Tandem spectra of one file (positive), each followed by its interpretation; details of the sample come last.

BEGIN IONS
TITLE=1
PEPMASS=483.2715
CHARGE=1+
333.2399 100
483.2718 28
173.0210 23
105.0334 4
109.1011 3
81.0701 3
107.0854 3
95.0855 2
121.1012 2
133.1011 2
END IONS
Ion formula C22H44O9P+; adduct and structure open. A better scan would help confirm this. Elutes at 5.8 min.

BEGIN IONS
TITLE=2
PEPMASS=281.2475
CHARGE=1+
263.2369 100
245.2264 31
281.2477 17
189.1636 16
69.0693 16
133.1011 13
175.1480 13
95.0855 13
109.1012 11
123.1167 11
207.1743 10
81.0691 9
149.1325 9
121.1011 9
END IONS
Assigned ions: 263.2369 C18H31O+, 245.2264 C18H29+, 69.0693 C5H9+. Ion C18H33O2+, likely [M+H]+ of C18H32O2; structure open. Elutes at 5.8 min.
Chance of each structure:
0.07 CC(C)CCCC(C)C1CCC2C(=O)C(O)CCC21C as [M+H]+
0.04 CCCCC=CCC1C(O)CC(O)C1CCC(O)CCC as [M+H-H2O]+
0.04 CC(C)CCCC(C)C1CCC23OC2C(O)CCC13C as [M+H]+
0.85 other

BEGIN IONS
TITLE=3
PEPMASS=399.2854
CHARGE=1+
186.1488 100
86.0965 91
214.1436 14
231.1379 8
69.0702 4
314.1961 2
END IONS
Ion formula probably C21H39N2O5+. Elutes at 5.9 min.

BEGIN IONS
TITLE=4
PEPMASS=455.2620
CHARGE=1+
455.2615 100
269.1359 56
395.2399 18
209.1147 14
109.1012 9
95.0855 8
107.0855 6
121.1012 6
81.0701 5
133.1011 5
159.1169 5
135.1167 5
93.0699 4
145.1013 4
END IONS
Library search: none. Ranked ion formulas (unconfirmed): C22H40NaO8+ (100% of fragment height). Losses from the precursor: C2H4O2 to 395.2399. Small ions: 109.1012 C8H13+, 107.0855 C8H11+, 95.0855 C7H11+, 93.0699 C7H9+, 81.0701 C6H9+. Elutes at 5.9 min.

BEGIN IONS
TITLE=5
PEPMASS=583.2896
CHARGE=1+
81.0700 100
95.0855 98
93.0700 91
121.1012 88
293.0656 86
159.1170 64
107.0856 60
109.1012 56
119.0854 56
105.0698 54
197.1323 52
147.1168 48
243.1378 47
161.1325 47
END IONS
Ion formula probably C33H43O9+. Elutes at 5.9 min.

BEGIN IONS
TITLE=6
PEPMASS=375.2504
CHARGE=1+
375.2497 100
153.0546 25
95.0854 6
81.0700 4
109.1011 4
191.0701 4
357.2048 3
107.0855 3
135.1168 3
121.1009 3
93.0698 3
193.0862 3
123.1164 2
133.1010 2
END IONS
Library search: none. Ranked ion formulas (unconfirmed): C21H36NaO4+ (87% of fragment height). Small ions: 153.0546 C8H9O3+, 123.1164 C9H15+, 109.1011 C8H13+, 107.0855 C8H11+, 95.0854 C7H11+, 93.0698 C7H9+, 81.0700 C6H9+. Elutes at 5.9 min.

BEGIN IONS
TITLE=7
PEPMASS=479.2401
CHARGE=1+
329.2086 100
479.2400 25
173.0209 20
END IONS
Ion formula probably C27H36NaO6+. Elutes at 5.9 min.

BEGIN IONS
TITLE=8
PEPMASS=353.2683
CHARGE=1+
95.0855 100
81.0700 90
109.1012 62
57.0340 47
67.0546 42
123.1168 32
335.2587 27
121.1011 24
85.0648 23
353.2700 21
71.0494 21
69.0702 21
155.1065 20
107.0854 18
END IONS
Fragments: 109.1012 C8H13+, 95.0855 C7H11+, 81.0700 C6H9+. A weak lead: MG 18:3, C21H36O4, [M+H]+. Elutes at 6.0 min.

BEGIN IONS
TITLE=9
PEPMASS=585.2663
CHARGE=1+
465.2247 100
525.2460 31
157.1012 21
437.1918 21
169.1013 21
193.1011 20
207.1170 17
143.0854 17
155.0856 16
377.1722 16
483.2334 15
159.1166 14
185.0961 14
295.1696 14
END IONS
Tentatively C=CC(C)=CCC1(C)C(C)C(OC(=O)CCC)C(O)C23C(=CC(OC(C)=O)CC12)C(OC(C)=O)OC3OC(C)=O or a related isomer (C30H42O10, [M+Na]+). Elutes at 6.0 min.

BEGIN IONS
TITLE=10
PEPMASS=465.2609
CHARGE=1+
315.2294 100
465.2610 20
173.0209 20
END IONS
Ion formula probably C27H38NaO5+. Elutes at 6.1 min.

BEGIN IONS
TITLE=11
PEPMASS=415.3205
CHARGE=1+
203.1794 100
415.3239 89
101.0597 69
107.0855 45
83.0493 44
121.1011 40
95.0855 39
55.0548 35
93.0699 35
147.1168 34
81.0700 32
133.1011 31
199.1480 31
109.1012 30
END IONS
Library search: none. Ranked ion formulas (unconfirmed): C27H43O3+ (95% of fragment height). Small ions: 147.1168 C11H15+, 109.1012 C8H13+, 107.0855 C8H11+, 101.0597 C5H9O2+, 95.0855 C7H11+, 93.0699 C7H9+, 83.0493 C5H7O+, 81.0700 C6H9+. Elutes at 6.1 min.

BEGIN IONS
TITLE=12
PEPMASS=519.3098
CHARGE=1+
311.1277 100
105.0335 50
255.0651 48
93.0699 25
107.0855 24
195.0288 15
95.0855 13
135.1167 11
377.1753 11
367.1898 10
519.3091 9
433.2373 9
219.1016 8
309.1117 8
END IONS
Ion C33H43O5+, likely [M+H]+ of C33H42O5; structure open. Elutes at 6.1 min.

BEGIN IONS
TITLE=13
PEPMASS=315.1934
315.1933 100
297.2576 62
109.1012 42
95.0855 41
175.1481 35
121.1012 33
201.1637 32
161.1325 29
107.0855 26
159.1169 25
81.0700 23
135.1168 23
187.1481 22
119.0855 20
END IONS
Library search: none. No confident formula. Small ions: 161.1325 C12H17+, 119.0855 C9H11+, 109.1012 C8H13+, 107.0855 C8H11+, 95.0855 C7H11+, 81.0700 C6H9+. Elutes at 6.2 min.

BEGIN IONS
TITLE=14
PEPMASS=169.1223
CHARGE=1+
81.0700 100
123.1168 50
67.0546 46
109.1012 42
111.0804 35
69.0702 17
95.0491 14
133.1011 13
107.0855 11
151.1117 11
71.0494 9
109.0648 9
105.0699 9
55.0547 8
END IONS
Ion formula C10H17O2+; adduct and structure open. A better scan would help confirm this. Elutes at 6.3 min.

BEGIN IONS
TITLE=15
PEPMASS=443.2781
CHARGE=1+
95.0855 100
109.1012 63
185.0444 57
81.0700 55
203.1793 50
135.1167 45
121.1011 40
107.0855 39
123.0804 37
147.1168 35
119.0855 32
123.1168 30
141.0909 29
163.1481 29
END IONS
Ion C25H40NaO5+, likely [M+Na]+ of C25H40O5; structure open. Elutes at 6.3 min.

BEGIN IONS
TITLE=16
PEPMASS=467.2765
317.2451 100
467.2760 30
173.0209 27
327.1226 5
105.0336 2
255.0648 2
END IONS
Ion formula probably C22H44O8P+. This ion alone may not settle the call. Elutes at 6.3 min.

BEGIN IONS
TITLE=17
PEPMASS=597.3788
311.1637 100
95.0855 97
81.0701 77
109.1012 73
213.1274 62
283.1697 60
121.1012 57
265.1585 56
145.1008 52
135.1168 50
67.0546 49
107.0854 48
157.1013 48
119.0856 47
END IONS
Ion formula probably C36H53O7+. Elutes at 6.3 min.

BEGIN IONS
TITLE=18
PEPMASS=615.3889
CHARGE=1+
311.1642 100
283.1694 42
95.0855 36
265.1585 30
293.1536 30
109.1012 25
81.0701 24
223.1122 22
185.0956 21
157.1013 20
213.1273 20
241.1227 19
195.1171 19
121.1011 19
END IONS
Peaks explained: 311.1642 C20H23O3+, 283.1694 C19H23O2+, 265.1585 C19H21O+, 95.0855 C7H11+. Ion formula probably C36H55O8+. Elutes at 6.3 min.
Chance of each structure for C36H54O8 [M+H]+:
0.07 CC1=CCC2CC(CC3(CC(O)C(C)C(C(C)=CC(C)C)O3)O2)OC(=O)C2C=C(C)C(O)C(O)C2(O)C(C)=CC=CC(C)C1
0.05 CC1=CCC2CC(CC3(CC(O)C(C)C(C(C)=CC(C)C)O3)O2)OC(=O)C2CC(C)C(O)C3OCC(=CC=CC(C)C1)C23O
0.88 other

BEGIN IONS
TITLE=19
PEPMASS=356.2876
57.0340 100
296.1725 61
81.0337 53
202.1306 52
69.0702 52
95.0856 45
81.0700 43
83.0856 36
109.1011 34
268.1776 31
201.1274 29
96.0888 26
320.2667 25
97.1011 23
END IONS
Ion formula C21H39O4+; adduct and structure open. The selected precursor is its M+1 isotope peak. Elutes at 6.3 min.

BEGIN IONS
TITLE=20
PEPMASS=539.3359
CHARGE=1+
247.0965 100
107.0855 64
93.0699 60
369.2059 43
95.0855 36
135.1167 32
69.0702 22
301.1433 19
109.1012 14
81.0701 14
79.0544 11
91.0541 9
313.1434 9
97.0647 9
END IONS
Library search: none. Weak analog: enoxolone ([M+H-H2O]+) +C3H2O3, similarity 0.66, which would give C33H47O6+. Ranked ion formulas (unconfirmed): C33H47O6+ (100% of fragment height); C25H51N2O8S+ (100% of fragment height). Under C33H47O6+: assigned ions: 247.0965 C14H15O4+, 107.0855 C8H11+. Elutes at 6.4 min.

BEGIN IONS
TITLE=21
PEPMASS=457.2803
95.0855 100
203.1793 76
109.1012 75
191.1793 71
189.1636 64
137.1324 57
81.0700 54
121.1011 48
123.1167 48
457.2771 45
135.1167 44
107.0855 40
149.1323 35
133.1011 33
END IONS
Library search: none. Ranked ion formulas (unconfirmed): C24H41O8+ (92% of fragment height). Small ions: 149.1323 C11H17+, 137.1324 C10H17+, 123.1167 C9H15+, 109.1012 C8H13+, 107.0855 C8H11+, 95.0855 C7H11+, 81.0700 C6H9+. Elutes at 6.4 min.

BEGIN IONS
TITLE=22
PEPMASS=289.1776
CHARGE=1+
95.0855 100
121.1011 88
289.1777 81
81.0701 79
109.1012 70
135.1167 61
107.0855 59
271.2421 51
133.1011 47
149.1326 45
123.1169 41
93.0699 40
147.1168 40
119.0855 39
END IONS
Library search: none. No confident formula. Small ions: 149.1326 C11H17+, 147.1168 C11H15+, 123.1169 C9H15+, 109.1012 C8H13+, 107.0855 C8H11+, 95.0855 C7H11+, 93.0699 C7H9+, 81.0701 C6H9+. Elutes at 6.4 min.

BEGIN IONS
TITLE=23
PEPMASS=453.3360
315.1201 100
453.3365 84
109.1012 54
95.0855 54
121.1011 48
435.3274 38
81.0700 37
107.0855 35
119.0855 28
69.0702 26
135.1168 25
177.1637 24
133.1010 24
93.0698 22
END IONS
Ion formula C30H45O3+; adduct and structure open. Likely class: Prenol lipids. Elutes at 6.4 min.

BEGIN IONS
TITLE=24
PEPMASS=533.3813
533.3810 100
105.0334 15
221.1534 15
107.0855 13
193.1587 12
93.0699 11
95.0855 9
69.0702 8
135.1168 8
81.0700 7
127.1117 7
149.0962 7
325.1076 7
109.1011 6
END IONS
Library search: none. Ranked ion formulas (unconfirmed): C30H54NaO6+ (95% of fragment height). Small ions: 149.0962 C10H13O+, 127.1117 C8H15O+, 109.1011 C8H13+, 107.0855 C8H11+, 95.0855 C7H11+, 93.0699 C7H9+, 81.0700 C6H9+, 69.0702 C5H9+. Elutes at 6.4 min.

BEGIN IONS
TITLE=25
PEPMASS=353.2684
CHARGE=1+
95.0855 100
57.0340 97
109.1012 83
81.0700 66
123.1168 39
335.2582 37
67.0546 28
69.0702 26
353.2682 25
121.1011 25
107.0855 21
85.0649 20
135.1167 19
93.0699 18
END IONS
A weak lead: MG 18:3, C21H36O4, [M+H]+. Elutes at 6.5 min.

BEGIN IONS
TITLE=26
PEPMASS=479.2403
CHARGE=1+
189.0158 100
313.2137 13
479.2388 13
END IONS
Ion C27H36NaO6+, likely [M+Na]+ of C27H36O6; structure open. Elutes at 6.5 min.

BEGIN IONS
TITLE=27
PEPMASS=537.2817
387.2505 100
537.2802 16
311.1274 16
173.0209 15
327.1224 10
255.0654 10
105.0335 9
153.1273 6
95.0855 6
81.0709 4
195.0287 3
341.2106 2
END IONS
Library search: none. No confident formula. Small ions: 153.1273 C10H17O+, 95.0855 C7H11+. Elutes at 6.5 min.

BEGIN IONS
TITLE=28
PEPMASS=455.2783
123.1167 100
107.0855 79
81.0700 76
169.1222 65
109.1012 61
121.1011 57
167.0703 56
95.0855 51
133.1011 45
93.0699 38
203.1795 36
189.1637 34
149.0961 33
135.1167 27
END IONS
Ion formula probably C28H39O5+. A better scan would help confirm this. Elutes at 6.6 min.

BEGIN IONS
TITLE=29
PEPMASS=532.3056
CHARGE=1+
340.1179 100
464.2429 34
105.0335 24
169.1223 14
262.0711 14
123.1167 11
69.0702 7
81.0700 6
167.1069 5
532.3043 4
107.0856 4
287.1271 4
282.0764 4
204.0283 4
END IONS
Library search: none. Ranked ion formulas (unconfirmed): C33H42NO5+ (94% of fragment height); C25H46N3O7S+ (95% of fragment height). Under C33H42NO5+: main product ions: 464.2429 C28H34NO5+, 340.1179 C19H18NO5+, 169.1223 C10H17O2+, 105.0335 C7H5O+. Losses from the precursor: C5H8 to 464.2429. Elutes at 6.6 min.

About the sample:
Source given for the study: environmental samples
MS platform: Q Exactive
Study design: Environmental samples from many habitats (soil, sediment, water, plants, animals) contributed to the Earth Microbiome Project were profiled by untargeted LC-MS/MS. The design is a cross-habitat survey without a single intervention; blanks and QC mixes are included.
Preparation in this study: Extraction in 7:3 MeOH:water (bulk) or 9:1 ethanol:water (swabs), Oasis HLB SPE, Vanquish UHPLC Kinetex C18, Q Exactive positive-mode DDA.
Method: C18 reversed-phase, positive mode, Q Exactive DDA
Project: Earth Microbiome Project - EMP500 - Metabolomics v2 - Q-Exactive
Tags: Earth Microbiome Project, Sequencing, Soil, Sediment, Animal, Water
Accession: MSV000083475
